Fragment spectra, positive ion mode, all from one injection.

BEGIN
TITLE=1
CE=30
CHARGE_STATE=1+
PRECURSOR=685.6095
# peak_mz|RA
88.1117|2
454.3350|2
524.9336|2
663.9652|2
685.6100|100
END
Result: The ion is C43H82NaO4+. Another ion of the same compound would help confirm this. Retention time: 20.3 min.

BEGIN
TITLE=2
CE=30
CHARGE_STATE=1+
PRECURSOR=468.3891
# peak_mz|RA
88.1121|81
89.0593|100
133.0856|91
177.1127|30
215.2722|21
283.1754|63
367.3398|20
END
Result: Best ion formula, uncertain: C24H54NO7+. Likely class: Organooxygen compounds. Retention time: 20.3 min.
Annotated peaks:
  283.1754 = C12H27O7+

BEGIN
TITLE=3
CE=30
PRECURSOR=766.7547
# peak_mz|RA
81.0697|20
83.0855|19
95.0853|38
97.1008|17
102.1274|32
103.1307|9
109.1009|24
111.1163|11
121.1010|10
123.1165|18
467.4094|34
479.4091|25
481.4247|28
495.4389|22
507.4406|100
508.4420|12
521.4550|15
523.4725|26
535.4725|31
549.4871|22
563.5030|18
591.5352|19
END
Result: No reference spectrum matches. No formula scored well. Small ions: 123.1165 C9H15+, 121.1010 C9H13+, 111.1163 C8H15+, 109.1009 C8H13+, 102.1274 C6H16N+, 97.1008 C7H13+, 95.0853 C7H11+, 83.0855 C6H11+, 81.0697 C6H9+. The spectrum may be mixed. Retention time: 20.3 min.

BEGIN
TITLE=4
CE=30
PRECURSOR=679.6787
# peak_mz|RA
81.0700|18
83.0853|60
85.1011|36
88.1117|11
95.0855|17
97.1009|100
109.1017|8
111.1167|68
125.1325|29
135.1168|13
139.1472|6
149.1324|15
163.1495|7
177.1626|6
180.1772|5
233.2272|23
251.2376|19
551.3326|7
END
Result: The ion is C44H88NO3+. The selected precursor is its M+1 isotope peak. Retention time: 20.3 min.

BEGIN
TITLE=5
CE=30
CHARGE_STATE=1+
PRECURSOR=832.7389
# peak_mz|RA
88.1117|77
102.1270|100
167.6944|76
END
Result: Best ion formula, uncertain: C52H98NO6+. A better scan would help confirm this. Retention time: 20.3 min.

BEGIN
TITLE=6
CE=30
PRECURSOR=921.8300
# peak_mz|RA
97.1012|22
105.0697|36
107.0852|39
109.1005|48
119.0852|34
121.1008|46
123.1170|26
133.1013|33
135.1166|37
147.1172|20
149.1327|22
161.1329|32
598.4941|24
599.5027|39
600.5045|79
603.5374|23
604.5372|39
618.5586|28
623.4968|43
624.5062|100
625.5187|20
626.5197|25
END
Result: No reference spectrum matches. No formula scored well. Small ions: 135.1166 C10H15+, 133.1013 C10H13+, 123.1170 C9H15+, 121.1008 C9H13+, 119.0852 C9H11+, 109.1005 C8H13+, 107.0852 C8H11+, 105.0697 C8H9+, 97.1012 C7H13+. The spectrum may be mixed. Retention time: 20.3 min.

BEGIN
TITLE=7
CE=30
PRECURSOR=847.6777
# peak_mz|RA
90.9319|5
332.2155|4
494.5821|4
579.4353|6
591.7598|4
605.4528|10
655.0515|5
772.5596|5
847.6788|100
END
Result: The ion is C53H92NaO6+. Another ion of the same compound would help confirm this. Retention time: 20.3 min.

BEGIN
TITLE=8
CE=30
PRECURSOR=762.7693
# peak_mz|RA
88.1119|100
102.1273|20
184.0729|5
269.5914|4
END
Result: Best ion formula, uncertain: C50H100NO3+. A better scan would help confirm this. Retention time: 20.3 min.
Annotated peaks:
  102.1273 = C6H16N+
  88.1119 = C5H14N+

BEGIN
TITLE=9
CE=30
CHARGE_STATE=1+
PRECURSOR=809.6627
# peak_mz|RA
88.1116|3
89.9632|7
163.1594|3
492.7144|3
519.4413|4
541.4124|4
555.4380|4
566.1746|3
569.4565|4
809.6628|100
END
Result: The ion is C50H90NaO6+. A better scan would help confirm this. Retention time: 20.3 min.

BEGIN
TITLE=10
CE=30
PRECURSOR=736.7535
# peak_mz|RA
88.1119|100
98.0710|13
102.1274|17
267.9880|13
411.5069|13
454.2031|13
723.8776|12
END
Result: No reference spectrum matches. Candidate ion formulas, none certain: C48H98NO3+, score 0.56. Small ions: 102.1274 C6H16N+, 88.1119 C5H14N+. The spectrum may be mixed. Retention time: 20.3 min.

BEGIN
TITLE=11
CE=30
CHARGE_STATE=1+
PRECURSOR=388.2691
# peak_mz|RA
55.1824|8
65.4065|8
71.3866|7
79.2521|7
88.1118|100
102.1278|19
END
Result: Best ion formula, uncertain: C20H38NO6+. A better scan would help confirm this. Retention time: 20.3 min.
Annotated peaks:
  102.1278 = C6H16N+
  88.1118 = C5H14N+

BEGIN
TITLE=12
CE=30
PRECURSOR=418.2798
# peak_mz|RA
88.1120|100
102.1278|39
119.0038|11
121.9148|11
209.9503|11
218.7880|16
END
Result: Best ion formula, uncertain: C21H40NO7+. A better scan would help confirm this. Retention time: 20.3 min.
Annotated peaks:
  102.1278 = C6H16N+
  88.1120 = C5H14N+

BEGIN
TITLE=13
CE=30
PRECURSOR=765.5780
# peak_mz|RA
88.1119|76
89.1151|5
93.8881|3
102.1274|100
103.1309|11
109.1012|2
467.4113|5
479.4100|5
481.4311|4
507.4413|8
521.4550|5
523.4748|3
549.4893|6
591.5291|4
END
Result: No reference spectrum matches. No formula scored well. Small ions: 102.1274 C6H16N+, 88.1119 C5H14N+. The spectrum may be mixed. Retention time: 20.3 min.

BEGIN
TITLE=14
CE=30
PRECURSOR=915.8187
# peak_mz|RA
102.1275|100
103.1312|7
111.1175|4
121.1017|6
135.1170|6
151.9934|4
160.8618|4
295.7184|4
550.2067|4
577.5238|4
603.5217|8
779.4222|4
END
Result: The ion is C58H108NO6+. The selected precursor is its M+1 isotope peak. Retention time: 20.3 min.

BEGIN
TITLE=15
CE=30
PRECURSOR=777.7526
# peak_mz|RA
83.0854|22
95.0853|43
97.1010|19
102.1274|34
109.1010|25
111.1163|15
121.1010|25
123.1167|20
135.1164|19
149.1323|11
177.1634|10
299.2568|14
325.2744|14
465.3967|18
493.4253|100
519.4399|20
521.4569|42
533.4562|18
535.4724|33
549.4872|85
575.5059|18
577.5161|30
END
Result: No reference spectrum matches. No formula scored well. Small ions: 149.1323 C11H17+, 135.1164 C10H15+, 123.1167 C9H15+, 121.1010 C9H13+, 111.1163 C8H15+, 109.1010 C8H13+, 102.1274 C6H16N+, 97.1010 C7H13+, 95.0853 C7H11+, 83.0854 C6H11+. The spectrum may be mixed. Retention time: 20.4 min.

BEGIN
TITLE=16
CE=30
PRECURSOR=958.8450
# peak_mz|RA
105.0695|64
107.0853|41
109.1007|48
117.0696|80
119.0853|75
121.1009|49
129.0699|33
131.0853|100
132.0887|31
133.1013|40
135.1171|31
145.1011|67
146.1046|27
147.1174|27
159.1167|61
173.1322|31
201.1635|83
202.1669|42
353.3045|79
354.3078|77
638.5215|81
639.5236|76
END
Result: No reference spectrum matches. No formula scored well. Small ions: 173.1322 C13H17+, 159.1167 C12H15+, 145.1011 C11H13+, 133.1013 C10H13+, 131.0853 C10H11+, 129.0699 C10H9+, 121.1009 C9H13+, 119.0853 C9H11+, 117.0696 C9H9+, 109.1007 C8H13+, 107.0853 C8H11+, 105.0695 C8H9+. The spectrum may be mixed. Retention time: 20.4 min.

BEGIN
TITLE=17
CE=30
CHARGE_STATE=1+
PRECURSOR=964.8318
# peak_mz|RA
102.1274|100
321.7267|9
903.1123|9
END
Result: Best ion formula, uncertain: C62H110NO6+. Retention time: 20.4 min.
Annotated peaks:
  102.1274 = C6H16N+

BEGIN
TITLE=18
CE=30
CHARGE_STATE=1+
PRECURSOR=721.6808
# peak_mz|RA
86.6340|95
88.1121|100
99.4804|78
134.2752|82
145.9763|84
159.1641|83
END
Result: Best ion formula, uncertain: C45H89N2O4+. Another ion of the same compound would help confirm this. Much of the strong signal is not assigned to this ion. Retention time: 20.4 min.

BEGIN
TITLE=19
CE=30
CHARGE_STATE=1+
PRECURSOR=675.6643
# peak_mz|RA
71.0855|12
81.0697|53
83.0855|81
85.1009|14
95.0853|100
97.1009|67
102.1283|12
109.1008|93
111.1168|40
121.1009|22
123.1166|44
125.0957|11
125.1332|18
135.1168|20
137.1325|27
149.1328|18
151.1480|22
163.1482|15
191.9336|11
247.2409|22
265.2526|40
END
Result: Best ion formula, uncertain: C45H87O3+. Another ion of the same compound would help confirm this. Retention time: 20.4 min.
Annotated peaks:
  265.2526 = C18H33O+
  247.2409 = C18H31+
  163.1482 = C12H19+
  151.1480 = C11H19+
  149.1328 = C11H17+
  137.1325 = C10H17+
  135.1168 = C10H15+
  125.1332 = C9H17+
  125.0957 = C8H13O+
  123.1166 = C9H15+
  121.1009 = C9H13+
  111.1168 = C8H15+
  109.1008 = C8H13+
  97.1009 = C7H13+
  95.0853 = C7H11+
  85.1009 = C6H13+
  83.0855 = C6H11+
  81.0697 = C6H9+
  71.0855 = C5H11+

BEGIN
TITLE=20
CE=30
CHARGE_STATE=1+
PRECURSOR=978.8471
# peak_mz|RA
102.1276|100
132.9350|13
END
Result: Best ion formula, uncertain: C63H112NO6+. A better scan would help confirm this. Retention time: 20.4 min.
Annotated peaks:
  102.1276 = C6H16N+

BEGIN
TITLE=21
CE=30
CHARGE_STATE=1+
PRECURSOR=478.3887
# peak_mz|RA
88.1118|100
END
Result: The ion is C29H52NO4+. Retention time: 20.4 min.
Annotated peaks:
  88.1118 = C5H14N+

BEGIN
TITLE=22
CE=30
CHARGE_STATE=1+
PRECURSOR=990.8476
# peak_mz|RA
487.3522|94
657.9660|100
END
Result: Best ion formula, uncertain: C64H112NO6+. A better scan would help confirm this. Much of the strong signal is not assigned to this ion. Retention time: 20.4 min.

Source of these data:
Species: Caenorhabditis elegans
Instrument: Thermo Orbitrap ID-X Tribrid
Medium: NGM plates with OP50, 51 mM NaCl
Genotype: wild type
Method: positive mode lipidomics, C18
Material: whole worms (day 1 adults)
Time: day 1 adult
This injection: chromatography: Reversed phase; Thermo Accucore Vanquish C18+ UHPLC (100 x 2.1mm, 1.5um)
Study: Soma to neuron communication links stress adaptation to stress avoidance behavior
